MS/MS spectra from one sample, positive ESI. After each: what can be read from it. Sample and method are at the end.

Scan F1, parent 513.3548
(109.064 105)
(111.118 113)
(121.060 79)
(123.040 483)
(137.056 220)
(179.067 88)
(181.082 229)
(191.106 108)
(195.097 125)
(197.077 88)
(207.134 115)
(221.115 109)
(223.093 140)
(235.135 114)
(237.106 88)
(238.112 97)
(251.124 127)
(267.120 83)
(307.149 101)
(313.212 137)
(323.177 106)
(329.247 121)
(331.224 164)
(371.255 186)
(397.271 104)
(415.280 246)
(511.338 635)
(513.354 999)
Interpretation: Small ions: 109.064 C7H9O+. No confident formula. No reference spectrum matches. It comes off at 492 s.

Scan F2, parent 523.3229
(95.086 44) [C7H11+]
(105.070 44) [C8H9+]
(107.085 65) [C8H11+]
(109.100 83) [C8H13+]
(121.100 49)
(125.095 48) [C8H13O+]
(131.085 50) [C10H11+]
(143.108 44)
(151.109 77) [C8H16NaO+]
(155.106 55) [C9H15O2+]
(159.116 93) [C12H15+]
(171.103 50)
(193.082 74) [C9H14NaO3+]
(195.101 75) [C11H15O3+]
(207.096 55)
(209.078 56) [C9H14NaO4+]
(211.093 383) [C9H16NaO4+]
(212.094 43)
(235.130 73) [C12H20NaO3+]
(293.207 42) [C16H30NaO3+]
(307.186 43) [C16H28NaO4+]
(333.202 104) [C18H30NaO4+ loss of C9H18O4]
(335.219 681) [C20H31O4+ loss of C7H17NaO4]
(336.221 160)
(351.214 59) [C20H31O5+ loss of C7H17NaO3]
(520.329 91)
(521.306 704)
(523.323 999) [C27H48NaO8+ precursor]
Interpretation: C27H48NaO8+; most likely C27H48O8 as [M+Na]+. No structure assigned. It comes off at 359 s.

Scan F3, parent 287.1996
(91.055 77)
(107.086 78) [C8H11+ loss of C11H16O2]
(119.084 109)
(131.084 172) [C10H11+ loss of C9H16O2]
(133.101 137)
(143.087 121)
(145.102 71)
(147.118 84)
(155.084 136) [C12H11+ loss of C7H16O2]
(157.100 97) [C12H13+ loss of C7H14O2]
(159.117 88)
(171.080 952) [C12H11O+ loss of C7H16O]
(172.084 78)
(183.116 71) [C14H15+ loss of C5H12O2]
(185.131 123) [C14H17+ loss of C5H10O2]
(197.095 132)
(197.132 105) [C15H17+ loss of C4H10O2]
(207.118 84)
(209.094 74)
(209.130 70)
(211.110 109)
(213.126 999) [C15H17O+ loss of C4H10O]
(214.130 93)
(224.117 124)
(225.126 265) [C16H17O+ loss of C3H10O]
(226.131 135)
(227.142 262) [C16H19O+ loss of C3H8O]
(287.200 79) [C19H27O2+ precursor]
Interpretation: C19H27O2+; most likely C19H26O2 as [M+H]+. No structure assigned. It comes off at 362 s.
Candidates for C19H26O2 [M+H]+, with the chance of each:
  0.05 1,12-dihydroxy-20-norabieta-5(10),8,11,13-tetraene, CC(C)c1cc2c(cc1O)C1=C(CC2)C(C)(C)CCC1O
  0.05 COc1cc2c(cc1C(C)C)C=C1C(C)(O)CCCC12C
  0.90 none of these

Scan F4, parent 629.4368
(123.041 211) [C5H8NaO2+]
(137.058 173)
(165.052 109) [C7H10NaO3+]
(181.081 142)
(183.060 109)
(193.083 87) [C9H14NaO3+]
(195.100 135) [C11H15O3+]
(197.077 112) [C8H14NaO4+]
(211.095 89) [C11H15O4+]
(253.106 80) [C13H17O5+]
(309.168 77) [C17H25O5+]
(311.147 75) [C16H23O6+]
(315.193 157) [C20H27O3+]
(317.216 110)
(319.185 89)
(319.223 98) [C18H32NaO3+]
(329.159 107)
(331.185 84)
(333.203 337)
(335.182 77)
(335.217 589) [C18H32NaO4+]
(336.226 142)
(349.197 97) [C18H30NaO5+]
(351.176 102) [C17H28NaO6+]
(351.213 173) [C18H32NaO5+]
(626.457 84)
(627.423 426)
(629.435 999) [C36H62NaO7+ precursor]
Interpretation: Best ion formula, uncertain: C36H62NaO7+. This spectrum alone may not be enough to confirm it. It comes off at 504 s.

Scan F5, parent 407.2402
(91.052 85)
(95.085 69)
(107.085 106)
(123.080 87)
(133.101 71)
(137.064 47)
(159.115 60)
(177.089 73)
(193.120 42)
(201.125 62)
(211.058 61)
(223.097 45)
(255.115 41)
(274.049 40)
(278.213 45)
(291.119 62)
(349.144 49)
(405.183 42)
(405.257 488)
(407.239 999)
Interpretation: Small ions: 123.080 C8H11O+, 95.085 C7H11+. No confident formula. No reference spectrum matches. It comes off at 358 s.

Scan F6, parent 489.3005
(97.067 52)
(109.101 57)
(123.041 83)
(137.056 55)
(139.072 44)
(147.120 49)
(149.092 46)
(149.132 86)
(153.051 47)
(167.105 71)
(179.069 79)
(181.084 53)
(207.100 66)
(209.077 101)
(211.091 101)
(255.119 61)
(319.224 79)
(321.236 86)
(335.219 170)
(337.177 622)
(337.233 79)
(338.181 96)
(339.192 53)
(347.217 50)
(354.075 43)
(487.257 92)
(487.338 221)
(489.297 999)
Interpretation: Small ions: 149.132 C11H17+. No confident formula. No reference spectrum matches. It comes off at 476 s.

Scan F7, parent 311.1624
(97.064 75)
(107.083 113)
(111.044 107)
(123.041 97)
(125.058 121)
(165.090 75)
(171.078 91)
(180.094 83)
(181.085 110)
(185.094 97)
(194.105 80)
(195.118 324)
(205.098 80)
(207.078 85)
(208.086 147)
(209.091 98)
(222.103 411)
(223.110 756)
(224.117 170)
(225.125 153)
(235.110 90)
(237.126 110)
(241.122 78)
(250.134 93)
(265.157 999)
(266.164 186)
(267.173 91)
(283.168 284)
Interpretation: Losses from the precursor: CO to 283.168, CH2O2 to 265.157. Candidate ion formulas, none certain: C20H23O3+ 0.55. If C20H23O3+: main product ions: 283.168 C19H23O2+, 267.173 C19H23O+, 265.157 C19H21O+, 237.126 C17H17O+, 235.110 C17H15O+, 225.125 C16H17O+, 223.110 C16H15O+, 185.094 C13H13O+, 181.085 C10H13O3+, 165.090 C10H13O2+, 125.058 C7H9O2+, 111.044 C6H7O2+, 97.064 C6H9O+. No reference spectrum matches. It comes off at 394 s.

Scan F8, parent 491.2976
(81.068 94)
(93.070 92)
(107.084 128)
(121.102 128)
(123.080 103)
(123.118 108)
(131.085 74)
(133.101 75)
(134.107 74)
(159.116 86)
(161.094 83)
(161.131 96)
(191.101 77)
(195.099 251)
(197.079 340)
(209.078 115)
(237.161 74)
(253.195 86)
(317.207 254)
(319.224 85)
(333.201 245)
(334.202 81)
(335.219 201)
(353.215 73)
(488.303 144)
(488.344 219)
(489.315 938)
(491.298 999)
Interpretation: Small ions: 161.131 C12H17+, 159.116 C12H15+, 131.085 C10H11+, 123.080 C8H11O+. No confident formula. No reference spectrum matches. It comes off at 410 s.

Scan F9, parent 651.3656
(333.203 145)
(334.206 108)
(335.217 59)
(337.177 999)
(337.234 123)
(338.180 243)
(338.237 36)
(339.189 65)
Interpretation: Ion formula C40H52NaO6+; adduct and structure open. It comes off at 380 s.

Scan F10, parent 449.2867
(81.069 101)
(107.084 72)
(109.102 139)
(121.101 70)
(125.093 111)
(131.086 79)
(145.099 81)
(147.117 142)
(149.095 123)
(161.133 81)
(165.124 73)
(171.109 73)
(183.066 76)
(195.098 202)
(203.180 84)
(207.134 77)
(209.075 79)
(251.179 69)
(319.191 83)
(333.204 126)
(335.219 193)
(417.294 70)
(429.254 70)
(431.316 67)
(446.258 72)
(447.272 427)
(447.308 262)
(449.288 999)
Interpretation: Small ions: 149.095 C10H13O+. No confident formula. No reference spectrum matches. It comes off at 406 s.

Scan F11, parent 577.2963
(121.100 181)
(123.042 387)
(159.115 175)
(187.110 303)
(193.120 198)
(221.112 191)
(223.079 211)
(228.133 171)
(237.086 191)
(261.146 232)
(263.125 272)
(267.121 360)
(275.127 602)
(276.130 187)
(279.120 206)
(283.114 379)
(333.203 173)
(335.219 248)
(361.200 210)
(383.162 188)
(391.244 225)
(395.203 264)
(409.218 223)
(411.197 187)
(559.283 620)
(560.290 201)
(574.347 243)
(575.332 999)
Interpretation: No confident formula. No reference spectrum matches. It comes off at 393 s.

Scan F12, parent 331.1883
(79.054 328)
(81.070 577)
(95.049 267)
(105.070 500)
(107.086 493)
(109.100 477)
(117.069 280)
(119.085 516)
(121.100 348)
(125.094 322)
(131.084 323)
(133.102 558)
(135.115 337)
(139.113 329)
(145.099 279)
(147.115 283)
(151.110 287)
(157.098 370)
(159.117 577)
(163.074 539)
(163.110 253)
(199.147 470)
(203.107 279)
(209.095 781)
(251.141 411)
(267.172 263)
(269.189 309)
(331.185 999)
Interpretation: Losses from the precursor: CH2O2 + H2O to 267.172, C5H8O4 to 199.147. Small ions: 131.084 C10H11+, 119.085 C9H11+, 81.070 C6H9+. No confident formula. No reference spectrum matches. It comes off at 357 s.

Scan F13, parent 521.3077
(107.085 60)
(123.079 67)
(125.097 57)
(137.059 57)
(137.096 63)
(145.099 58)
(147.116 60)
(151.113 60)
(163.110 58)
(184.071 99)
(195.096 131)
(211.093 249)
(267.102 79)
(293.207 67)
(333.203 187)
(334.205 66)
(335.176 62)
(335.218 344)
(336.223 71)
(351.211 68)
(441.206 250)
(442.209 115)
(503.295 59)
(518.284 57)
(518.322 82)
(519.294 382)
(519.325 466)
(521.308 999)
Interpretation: Losses from the precursor: H2O to 503.295. Small ions: 147.116 C11H15+, 137.096 C9H13O+, 107.085 C8H11+. No confident formula. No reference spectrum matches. It comes off at 367 s.

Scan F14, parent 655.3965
(321.182 999) [C20H26NaO2+]
(322.185 232)
(337.234 45)
(339.192 863) [C20H28NaO3+]
(340.195 197)
Interpretation: Best ion formula, uncertain: C40H56NaO6+. It comes off at 369 s.

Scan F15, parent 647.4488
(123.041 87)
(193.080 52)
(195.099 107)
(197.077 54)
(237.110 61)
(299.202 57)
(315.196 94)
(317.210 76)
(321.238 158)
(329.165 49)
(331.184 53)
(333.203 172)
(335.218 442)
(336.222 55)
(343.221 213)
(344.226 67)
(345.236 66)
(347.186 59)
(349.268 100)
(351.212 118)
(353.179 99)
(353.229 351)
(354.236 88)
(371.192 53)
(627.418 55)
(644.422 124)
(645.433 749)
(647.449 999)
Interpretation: Best ion formula, uncertain: C36H64NaO8+. This spectrum alone may not be enough to confirm it. It comes off at 445 s.

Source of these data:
Organism or sample type: Mus musculus
Acquired on: maXis
Preparation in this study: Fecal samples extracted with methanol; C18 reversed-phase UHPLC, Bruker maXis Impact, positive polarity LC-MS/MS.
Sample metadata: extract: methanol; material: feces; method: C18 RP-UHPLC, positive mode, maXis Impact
Title: SEED Mouse Fecal
Tags: mouse, fecal, SEED
